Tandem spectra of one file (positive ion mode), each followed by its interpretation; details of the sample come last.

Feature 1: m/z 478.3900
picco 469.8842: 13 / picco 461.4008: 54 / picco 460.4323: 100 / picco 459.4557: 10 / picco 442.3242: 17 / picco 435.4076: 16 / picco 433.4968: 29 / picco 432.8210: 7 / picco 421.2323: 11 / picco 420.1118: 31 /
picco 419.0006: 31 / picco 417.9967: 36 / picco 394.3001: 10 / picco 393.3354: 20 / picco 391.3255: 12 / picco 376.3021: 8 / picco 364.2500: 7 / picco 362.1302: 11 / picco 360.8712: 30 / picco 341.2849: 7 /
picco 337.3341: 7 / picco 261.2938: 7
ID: Ion formula probably C29H52NO4+. Some main peaks are unassigned, so the spectrum may be mixed. RT = 5217 s

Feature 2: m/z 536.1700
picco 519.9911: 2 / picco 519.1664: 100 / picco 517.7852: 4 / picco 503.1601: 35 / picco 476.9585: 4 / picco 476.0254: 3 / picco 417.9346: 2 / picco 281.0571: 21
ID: Likely siloxane background ion. A better scan would help confirm this. RT = 5219 s

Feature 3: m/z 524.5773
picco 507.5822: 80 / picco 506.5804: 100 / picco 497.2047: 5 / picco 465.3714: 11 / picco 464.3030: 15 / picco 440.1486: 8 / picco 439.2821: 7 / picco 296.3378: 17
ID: Ion formula probably C35H74NO+. A better scan would help confirm this. RT = 5222 s

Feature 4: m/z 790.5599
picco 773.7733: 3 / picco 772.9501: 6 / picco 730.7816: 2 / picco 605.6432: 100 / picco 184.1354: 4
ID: Ion formula C42H81NO10P+; adduct and structure open. A better scan would help confirm this. Some main peaks are unassigned, so the spectrum may be mixed. RT = 5223 s

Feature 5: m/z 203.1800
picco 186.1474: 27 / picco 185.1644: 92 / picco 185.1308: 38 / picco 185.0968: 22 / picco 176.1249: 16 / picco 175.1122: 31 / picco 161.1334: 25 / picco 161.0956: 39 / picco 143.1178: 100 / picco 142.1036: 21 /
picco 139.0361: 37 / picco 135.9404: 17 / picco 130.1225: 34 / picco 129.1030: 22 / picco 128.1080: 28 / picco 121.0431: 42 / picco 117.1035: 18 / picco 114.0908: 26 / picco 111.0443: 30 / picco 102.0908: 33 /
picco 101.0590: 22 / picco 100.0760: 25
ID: Losses from the precursor: C3H6 to 161.1334. Low-mass fragments fit 161.1334 C12H17+. RT = 5225 s

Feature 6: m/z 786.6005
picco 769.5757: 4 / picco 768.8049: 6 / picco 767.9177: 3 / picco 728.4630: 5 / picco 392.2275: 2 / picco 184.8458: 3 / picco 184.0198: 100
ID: Ion formula probably C44H85NO8P+. A better scan would help confirm this. RT = 5230 s

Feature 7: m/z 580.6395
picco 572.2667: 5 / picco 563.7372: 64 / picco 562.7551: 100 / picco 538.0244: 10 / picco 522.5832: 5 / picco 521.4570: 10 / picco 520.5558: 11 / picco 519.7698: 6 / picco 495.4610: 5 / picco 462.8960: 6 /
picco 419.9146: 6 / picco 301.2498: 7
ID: Likely inorganic or metal-containing ion. RT = 5235 s

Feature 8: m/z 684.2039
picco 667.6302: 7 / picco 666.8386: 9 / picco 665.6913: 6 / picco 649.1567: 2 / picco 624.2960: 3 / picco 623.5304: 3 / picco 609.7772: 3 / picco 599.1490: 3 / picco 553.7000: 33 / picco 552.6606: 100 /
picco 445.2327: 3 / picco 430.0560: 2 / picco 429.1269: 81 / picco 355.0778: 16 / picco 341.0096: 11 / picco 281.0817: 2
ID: Likely siloxane background ion. A better scan would help confirm this. RT = 5238 s

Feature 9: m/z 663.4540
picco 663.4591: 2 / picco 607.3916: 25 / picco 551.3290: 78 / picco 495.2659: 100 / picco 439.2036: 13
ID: [M+H]+ of C42H63O4P, probably Tris(2,4-di-tert-butylphenyl)phosphate, CC(C)(C)c1ccc(OP(=O)(Oc2ccc(C(C)(C)C)cc2C(C)(C)C)Oc2ccc(C(C)(C)C)cc2C(C)(C)C)c(C(C)(C)C)c1. Class: Organic phosphoric acids and derivatives. RT = 5241 s.
Peaks: 439.2036 C26H32O4P+; 495.2659 C30H40O4P+; 551.3290 C34H48O4P+; 607.3916 C38H56O4P+ (loss of C4H8); 663.4591 precursor
Chance of each structure for C42H63O4P [M+H]+: 0.80 Tris(2,4-di-tert-butylphenyl)phosphate, CC(C)(C)c1ccc(OP(=O)(Oc2ccc(C(C)(C)C)cc2C(C)(C)C)Oc2ccc(C(C)(C)C)cc2C(C)(C)C)c(C(C)(C)C)c1; 0.04 tris(3,5-ditert-butylphenyl) phosphate, CC(C)(C)c1cc(OP(=O)(Oc2cc(C(C)(C)C)cc(C(C)(C)C)c2)Oc2cc(C(C)(C)C)cc(C(C)(C)C)c2)cc(C(C)(C)C)c1; 0.16 not listed

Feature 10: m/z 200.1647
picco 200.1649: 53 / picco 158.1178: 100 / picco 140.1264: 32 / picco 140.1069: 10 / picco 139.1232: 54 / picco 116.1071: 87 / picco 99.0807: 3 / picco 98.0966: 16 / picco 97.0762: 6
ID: Ion C11H22NO2+, likely [M+H]+ of C11H21NO2; structure open. RT = 5242 s.
Peaks: 98.0966 C6H12N+; 116.1071 C6H14NO+ (loss of C5H8O); 140.1069 C8H14NO+ (loss of C3H8O); 158.1178 C8H16NO2+ (loss of C3H6); 200.1649 precursor

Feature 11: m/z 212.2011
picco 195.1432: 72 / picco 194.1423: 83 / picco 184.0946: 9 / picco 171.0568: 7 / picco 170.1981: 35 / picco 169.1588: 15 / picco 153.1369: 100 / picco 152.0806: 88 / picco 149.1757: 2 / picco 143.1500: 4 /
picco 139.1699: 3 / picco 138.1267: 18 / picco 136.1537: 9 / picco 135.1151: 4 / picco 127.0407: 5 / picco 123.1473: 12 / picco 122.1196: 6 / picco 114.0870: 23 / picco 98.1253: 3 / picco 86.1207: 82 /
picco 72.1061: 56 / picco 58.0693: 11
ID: Ion formula probably C13H26NO+. A better scan would help confirm this. Some main peaks are unassigned, so the spectrum may be mixed. RT = 5249 s

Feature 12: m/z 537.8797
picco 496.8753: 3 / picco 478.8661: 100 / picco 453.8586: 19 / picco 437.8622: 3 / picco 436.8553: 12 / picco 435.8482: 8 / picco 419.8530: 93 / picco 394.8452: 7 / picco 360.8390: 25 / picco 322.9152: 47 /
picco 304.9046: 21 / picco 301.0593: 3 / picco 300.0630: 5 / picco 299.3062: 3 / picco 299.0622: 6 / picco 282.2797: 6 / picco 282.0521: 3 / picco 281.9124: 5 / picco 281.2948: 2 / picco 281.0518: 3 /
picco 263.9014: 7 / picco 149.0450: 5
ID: Likely inorganic or metal-containing ion. RT = 5255 s

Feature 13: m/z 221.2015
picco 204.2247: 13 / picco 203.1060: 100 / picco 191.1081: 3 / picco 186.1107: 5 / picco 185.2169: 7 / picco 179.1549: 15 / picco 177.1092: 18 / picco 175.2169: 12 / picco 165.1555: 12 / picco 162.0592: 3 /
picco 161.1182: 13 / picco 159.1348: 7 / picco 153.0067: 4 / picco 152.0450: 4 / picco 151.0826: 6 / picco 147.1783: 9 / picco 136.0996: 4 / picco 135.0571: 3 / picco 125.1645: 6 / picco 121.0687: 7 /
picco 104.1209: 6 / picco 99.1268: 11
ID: Losses from the precursor: C3H6 to 179.1549. RT = 5261 s

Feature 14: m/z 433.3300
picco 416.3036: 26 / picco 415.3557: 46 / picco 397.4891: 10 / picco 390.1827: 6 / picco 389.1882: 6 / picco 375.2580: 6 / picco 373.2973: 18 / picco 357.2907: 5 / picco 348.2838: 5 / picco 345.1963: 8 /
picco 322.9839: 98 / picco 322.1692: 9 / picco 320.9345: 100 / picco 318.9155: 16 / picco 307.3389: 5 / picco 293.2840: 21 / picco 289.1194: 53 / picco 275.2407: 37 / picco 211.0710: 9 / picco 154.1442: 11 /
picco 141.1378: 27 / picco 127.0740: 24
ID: Losses from the precursor: NH3 to 416.3036. Low-mass fragments fit 141.1378 C8H17N2+. RT = 5268 s

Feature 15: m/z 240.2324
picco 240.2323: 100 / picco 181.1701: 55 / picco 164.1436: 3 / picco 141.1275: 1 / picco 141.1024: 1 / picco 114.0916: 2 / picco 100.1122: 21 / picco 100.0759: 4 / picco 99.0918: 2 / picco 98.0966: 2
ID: Ion formula probably C15H30NO+. RT = 5275 s

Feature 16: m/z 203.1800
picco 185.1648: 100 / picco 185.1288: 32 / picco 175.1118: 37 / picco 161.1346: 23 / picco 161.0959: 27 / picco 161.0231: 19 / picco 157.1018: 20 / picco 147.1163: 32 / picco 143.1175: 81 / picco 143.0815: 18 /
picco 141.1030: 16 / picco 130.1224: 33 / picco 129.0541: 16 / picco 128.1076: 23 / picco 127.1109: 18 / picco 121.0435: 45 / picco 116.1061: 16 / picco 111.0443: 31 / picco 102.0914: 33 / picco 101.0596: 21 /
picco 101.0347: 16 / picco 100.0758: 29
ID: Low-mass fragments fit 147.1163 C11H15+. RT = 5305 s

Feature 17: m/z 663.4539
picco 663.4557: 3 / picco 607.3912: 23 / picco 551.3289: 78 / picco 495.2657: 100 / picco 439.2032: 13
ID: [M+H]+ of C42H63O4P, probably Tris(2,4-di-tert-butylphenyl)phosphate, CC(C)(C)c1ccc(OP(=O)(Oc2ccc(C(C)(C)C)cc2C(C)(C)C)Oc2ccc(C(C)(C)C)cc2C(C)(C)C)c(C(C)(C)C)c1. Class: Organic phosphoric acids and derivatives. RT = 5309 s.
Peaks: 439.2032 C26H32O4P+; 495.2657 C30H40O4P+; 551.3289 C34H48O4P+; 607.3912 C38H56O4P+ (loss of C4H8); 663.4557 precursor
Chance of each structure for C42H63O4P [M+H]+: 0.80 Tris(2,4-di-tert-butylphenyl)phosphate, CC(C)(C)c1ccc(OP(=O)(Oc2ccc(C(C)(C)C)cc2C(C)(C)C)Oc2ccc(C(C)(C)C)cc2C(C)(C)C)c(C(C)(C)C)c1; 0.04 tris(3,5-ditert-butylphenyl) phosphate, CC(C)(C)c1cc(OP(=O)(Oc2cc(C(C)(C)C)cc(C(C)(C)C)c2)Oc2cc(C(C)(C)C)cc(C(C)(C)C)c2)cc(C(C)(C)C)c1; 0.16 not listed

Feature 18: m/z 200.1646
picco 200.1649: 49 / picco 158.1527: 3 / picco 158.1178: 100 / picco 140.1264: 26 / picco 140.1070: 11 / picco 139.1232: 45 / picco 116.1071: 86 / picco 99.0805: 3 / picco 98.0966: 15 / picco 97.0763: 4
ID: Ion C11H22NO2+, likely [M+H]+ of C11H21NO2; structure open. RT = 5310 s.
Peaks: 98.0966 C6H12N+; 116.1071 C6H14NO+ (loss of C5H8O); 140.1070 C8H14NO+ (loss of C3H8O); 158.1178 C8H16NO2+ (loss of C3H6); 200.1649 precursor

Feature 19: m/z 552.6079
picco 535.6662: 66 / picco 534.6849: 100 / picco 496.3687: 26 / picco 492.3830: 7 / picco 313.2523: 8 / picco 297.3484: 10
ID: Likely inorganic or metal-containing ion. RT = 5313 s

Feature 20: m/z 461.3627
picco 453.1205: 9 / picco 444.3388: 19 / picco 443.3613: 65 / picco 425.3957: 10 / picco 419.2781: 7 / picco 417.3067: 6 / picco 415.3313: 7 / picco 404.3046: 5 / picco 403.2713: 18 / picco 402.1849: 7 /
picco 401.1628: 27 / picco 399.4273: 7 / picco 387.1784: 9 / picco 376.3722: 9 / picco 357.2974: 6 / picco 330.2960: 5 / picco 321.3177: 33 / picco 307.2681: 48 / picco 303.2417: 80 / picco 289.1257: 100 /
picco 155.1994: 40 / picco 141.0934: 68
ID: Ion formula probably C29H49O4+. A better scan would help confirm this. Some main peaks are unassigned, so the spectrum may be mixed. RT = 5314 s

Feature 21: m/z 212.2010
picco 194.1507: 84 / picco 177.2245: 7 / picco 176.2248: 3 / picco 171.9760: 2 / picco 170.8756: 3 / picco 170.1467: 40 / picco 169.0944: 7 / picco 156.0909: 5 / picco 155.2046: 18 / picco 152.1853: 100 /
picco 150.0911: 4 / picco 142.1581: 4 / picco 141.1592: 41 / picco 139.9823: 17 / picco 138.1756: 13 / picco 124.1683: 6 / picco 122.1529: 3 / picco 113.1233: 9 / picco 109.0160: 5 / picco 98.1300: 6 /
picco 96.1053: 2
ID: Ion formula probably C13H26NO+. Some main peaks are unassigned, so the spectrum may be mixed. RT = 5318 s

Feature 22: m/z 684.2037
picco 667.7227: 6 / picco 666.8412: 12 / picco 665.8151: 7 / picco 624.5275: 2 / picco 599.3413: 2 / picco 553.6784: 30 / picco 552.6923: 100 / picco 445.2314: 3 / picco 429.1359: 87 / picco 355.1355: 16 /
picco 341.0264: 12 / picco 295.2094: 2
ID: Likely siloxane background ion. A better scan would help confirm this. RT = 5323 s

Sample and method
Organism or sample type: Homo sapiens
Acquired on: LTQ Orbitrap Velos
Study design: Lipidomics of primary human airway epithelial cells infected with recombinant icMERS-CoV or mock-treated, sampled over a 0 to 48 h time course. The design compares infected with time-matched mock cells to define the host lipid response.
This injection: extract: MPLEx chloroform/methanol, lipid phase; time: 36 h; treatment: icMERS-CoV infection; material: primary human airway epithelial cells; method: lipidomics, positive mode, LC-MS/MS, LTQ Orbitrap Velos
Study: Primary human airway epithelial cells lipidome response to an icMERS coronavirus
